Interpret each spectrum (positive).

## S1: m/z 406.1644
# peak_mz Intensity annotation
131.0856 459 C10H11+
145.1013 107 C11H13+
149.0963 178 C10H13O+
156.0845 124 C8H14NS+
156.1022 101 C8H14NO2+
162.0221 203 C5H8NO3S+
191.1067 257 C12H15O2+
209.1174 999 C12H17O3+ (loss of C4H11N3O4S)
210.1212 171
259.1110 583 C11H19N2O3S+ (loss of C5H9NO4)
-> C16H28N3O7S+; most likely C16H27N3O7S as [M+H]+. No structure assigned. Class: Carboxylic acids and derivatives. A better scan would help confirm this. It comes off at 112 s.
Structure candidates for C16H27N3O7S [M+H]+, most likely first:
CCCC(CC=O)SCC(NC(=O)CCC(N)C(=O)O)C(=O)NCC(=O)O, p=0.30
something else, p=0.70

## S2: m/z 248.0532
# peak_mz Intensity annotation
83.0113 55 C2H4NaO2+ (loss of C8H7NO3)
84.9605 50
124.0871 306
127.0403 53 C7H6NNa+•
136.1140 98
160.0370 374 C7H7NNaO2+ (loss of C3H4O3)
187.0242 84 C8H6NNaO3+•
188.0343 51 C10H6NO3+ (loss of H5NaO2)
216.0271 72 C9H7NNaO4+ (loss of CH4O)
248.0530 999 precursor
-> C10H11NNaO5+; most likely C10H11NO5 as [M+Na]+. No structure assigned. Another ion of the same compound would help confirm this. It comes off at 113 s.

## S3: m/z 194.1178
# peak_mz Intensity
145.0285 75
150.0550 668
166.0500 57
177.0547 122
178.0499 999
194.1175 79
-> Tentative composition C11H16NO2+. Much of the strong signal is not assigned to this ion. It comes off at 115 s.

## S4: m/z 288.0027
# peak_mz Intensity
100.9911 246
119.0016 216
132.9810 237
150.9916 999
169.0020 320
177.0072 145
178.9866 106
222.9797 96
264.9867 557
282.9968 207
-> Likely calcium adduct ion: CaC9H9N2O5Na+. It comes off at 115 s.

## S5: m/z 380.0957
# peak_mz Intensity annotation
185.0423 60 C6H10NaO5+ (loss of C9H9NO4)
200.0318 17 C9H7NNaO3+ (loss of C6H12O6)
218.0427 166 C9H9NNaO4+ (loss of C6H10O5)
219.0461 20
380.0957 999 precursor
-> Likely HMBOA + O-Hex, COc1ccc2c(c1)OC(OC1OC(CO)C(O)C(O)C1O)C(=O)N2 or a close isomer (C15H19NO9, [M+Na]+). It comes off at 117 s.
Structure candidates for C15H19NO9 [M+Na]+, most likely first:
HMBOA + O-Hex, COc1ccc2c(c1)OC(OC1OC(CO)C(O)C(O)C1O)C(=O)N2, p=0.70
cyclo-dopa 5-O-glucoside, O=C(O)C1Cc2cc(OC3OC(CO)C(O)C(O)C3O)c(O)cc2N1, p=0.08
O=C1Nc2ccc(CO)cc2OC1OC1OC(CO)C(O)C(O)C1O, p=0.03
something else, p=0.19

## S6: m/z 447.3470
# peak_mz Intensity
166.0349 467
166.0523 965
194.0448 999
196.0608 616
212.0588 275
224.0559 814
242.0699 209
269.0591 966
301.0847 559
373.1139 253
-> Unassigned. It comes off at 119 s.

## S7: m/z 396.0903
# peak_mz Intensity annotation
161.0452 41 C6H9O5+
185.0422 999 C6H10NaO5+
186.0485 83
203.0527 170 C6H12NaO6+ (loss of C9H7NO4)
231.0477 414 C7H12NaO7+ (loss of C8H7NO3)
379.0886 42
396.0908 114 precursor
-> Likely DIMBOA + O-Hex, COc1ccc2c(c1)OC(OC1OC(CO)C(O)C(O)C1O)C(=O)N2O or a close isomer (C15H19NO10, [M+Na]+). It comes off at 119 s.
Structure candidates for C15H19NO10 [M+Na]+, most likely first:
DIMBOA + O-Hex, COc1ccc2c(c1)OC(OC1OC(CO)C(O)C(O)C1O)C(=O)N2O, p=0.86
something else, p=0.14

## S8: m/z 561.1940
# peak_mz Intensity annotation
175.0365 63 C8H8NaO3+
185.0447 69 C8H9O5+
202.0599 49
337.0892 750 C14H18NaO8+
338.0983 70
351.1051 61 C15H20NaO8+
365.1202 75 C16H22NaO8+ (loss of C10H12O4)
399.1417 184 C20H24NaO7+ (loss of C6H10O5)
400.1447 47
561.1947 999 precursor
-> Tentatively Citrusin A, COc1cc(C=CCO)ccc1OC(CO)C(O)c1ccc(OC2OC(CO)C(O)C(O)C2O)c(OC)c1 or a related isomer (C26H34O12, [M+Na]+). It comes off at 124 s.
Structure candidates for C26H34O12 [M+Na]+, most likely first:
Citrusin A, COc1cc(C=CCO)ccc1OC(CO)C(O)c1ccc(OC2OC(CO)C(O)C(O)C2O)c(OC)c1, p=0.29
COc1ccc(C=CCO)cc1OC(CO)C(O)c1ccc(OC2OC(CO)C(O)C(O)C2O)c(OC)c1, p=0.05
COc1cc(C2Oc3cc(CCCO)cc(OC4OC(CO)C(O)C(O)C4O)c3OC2C)cc(OC)c1O, p=0.05
COc1cc(OC2OC(CO)C(O)C(O)C2O)cc(C(O)C(CO)Oc2ccc(C=CCO)cc2OC)c1, p=0.04
something else, p=0.57

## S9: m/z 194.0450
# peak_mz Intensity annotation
95.0492 228 C6H7O+ (loss of C3HNO3)
110.0601 580 C6H8NO+ (loss of C3O3)
138.0550 128 C7H8NO2+ (loss of C2O2)
149.0473 149 C8H7NO2+•
150.0551 220 C8H8NO2+ (loss of CO2)
166.0500 999 C8H8NO3+ (loss of CO)
167.0535 107
177.0548 127
178.0499 315
194.0449 961 precursor
-> The ion is C9H8NO4+. It comes off at 125 s.
Structure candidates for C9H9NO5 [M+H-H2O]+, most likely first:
DIMBOA, COc1ccc2c(c1)OC(O)C(=O)N2O, p=0.30
something else, p=0.70

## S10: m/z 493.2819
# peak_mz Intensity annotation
98.0965 98 C6H12N+
100.0758 75 C5H10NO+
119.0494 95 C8H7O+
155.1180 198 C8H15N2O+
229.2025 119 C11H25N4O+
251.0702 124 C16H11O3+
265.0858 330 C17H13O3+
266.0893 74
464.2539 72 C27H34N3O4+ (loss of CH3N)
493.2816 999 precursor
-> Tentatively O=C1C2c3cc(ccc3OC2c2ccc(O)cc2)C2CC(O)=NCCCN1CCCCNCCCN2 or a related isomer (C28H36N4O4, [M+H]+). Class: 2-arylbenzofuran flavonoids. It comes off at 127 s.
Structure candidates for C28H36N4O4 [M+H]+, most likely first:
O=C1C2c3cc(ccc3OC2c2ccc(O)cc2)C2CC(O)=NCCCN1CCCCNCCCN2, p=0.35
O=C1CC2NCCCNCCCCN(CCCN1)C(=O)C=Cc1ccc(O)c(c1)Oc1ccc2cc1, p=0.12
O=C1CC2NCCCNCCCCN(CCCN1)C(=O)C1c3c(cccc32)OC1c1ccc(O)cc1, p=0.11
O=C1CC2NCCCCNCCCN(CCCN1)C(=O)C1c3cc2ccc3OC1c1ccc(O)cc1, p=0.06
something else, p=0.36

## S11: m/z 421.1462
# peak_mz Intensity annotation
137.0475 58
153.0549 60 C8H9O3+
166.0500 55 C8H8NO3+
181.0370 118 C8H7NO4+•
196.0606 679 C9H10NO4+
197.0637 93
224.0556 999 C10H10NO5+ (loss of C6H15NO6)
225.0592 180
242.0661 182 C10H12NO6+ (loss of C6H13NO5)
380.0963 59
-> Likely COc1ccc2c(c1OC)OC(OC1OC(CO)C(O)C(O)C1O)C(=O)N2O or a close isomer (C16H21NO11, [M+NH4]+). Class: Organooxygen compounds. It comes off at 127 s.
Structure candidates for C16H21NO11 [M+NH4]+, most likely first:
COc1ccc2c(c1OC)OC(OC1OC(CO)C(O)C(O)C1O)C(=O)N2O, p=0.72
something else, p=0.28

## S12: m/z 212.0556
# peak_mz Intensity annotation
95.0492 181 C6H7O+ (loss of C3H3NO4)
110.0601 325 C6H8NO+ (loss of C3H2O4)
122.0601 112 C7H8NO+ (loss of C2H2O4)
123.0441 124 C7H7O2+ (loss of C2H3NO3)
138.0551 140 C7H8NO2+ (loss of C2H2O3)
151.0266 68
166.0500 999 C8H8NO3+ (loss of CH2O2)
167.0535 119
194.0449 743 C9H8NO4+ (loss of H2O)
195.0484 95
-> [M+H]+ of C9H9NO5, probably DIMBOA, COc1ccc2c(c1)OC(O)C(=O)N2O. Class: Benzoxazines. It comes off at 131 s.
Structure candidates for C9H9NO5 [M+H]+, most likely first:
DIMBOA, COc1ccc2c(c1)OC(O)C(=O)N2O, p=0.80
something else, p=0.20

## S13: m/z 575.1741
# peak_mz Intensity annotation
86.0603 81
299.0593 72 C7H16NaO11+
314.0653 410
329.0719 70 C10H17O12+
335.0225 86 C9H12NaO12+
368.0767 128
413.1212 999 C20H22NaO8+ (loss of C6H10O5)
414.1242 284
430.1158 113
575.1749 214 precursor
-> C26H32NaO13+; most likely C26H32O13 as [M+Na]+. No structure assigned. A better scan would help confirm this. It comes off at 132 s.

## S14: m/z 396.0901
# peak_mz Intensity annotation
105.0708 118 C8H9+
110.0723 85
185.0422 999 C6H10NaO5+
203.0552 202 C8H11O6+ (loss of C7H8NNaO4)
231.0517 400 C12H9NO4+•
235.0900 109
273.0273 316 C13H7NO6+•
291.0434 162
345.0522 75
352.2300 241
-> Tentatively DIMBOA + O-Hex, COc1ccc2c(c1)OC(OC1OC(CO)C(O)C(O)C1O)C(=O)N2O or a related isomer (C15H19NO10, [M+Na]+). A better scan would help confirm this. It comes off at 133 s.
Structure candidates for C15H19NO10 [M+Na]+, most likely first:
DIMBOA + O-Hex, COc1ccc2c(c1)OC(OC1OC(CO)C(O)C(O)C1O)C(=O)N2O, p=0.67
something else, p=0.33

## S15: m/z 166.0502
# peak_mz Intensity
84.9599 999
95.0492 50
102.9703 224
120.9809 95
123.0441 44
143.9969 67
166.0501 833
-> The ion is C8H8NO3+. Possibly formed in the source. Much of the strong signal is not assigned to this ion. It comes off at 134 s.

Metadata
Species: Zea mays
MS platform: Q-Exactive
Preparation in this study: Plant tissue dissected and extracted with methanol; untargeted LC-MS/MS on a Q-Exactive.
Extract: methanol
Treatment: untreated control
Material: corn plant tissue
Dataset: Corn-Bacillus Interaction V
Tags: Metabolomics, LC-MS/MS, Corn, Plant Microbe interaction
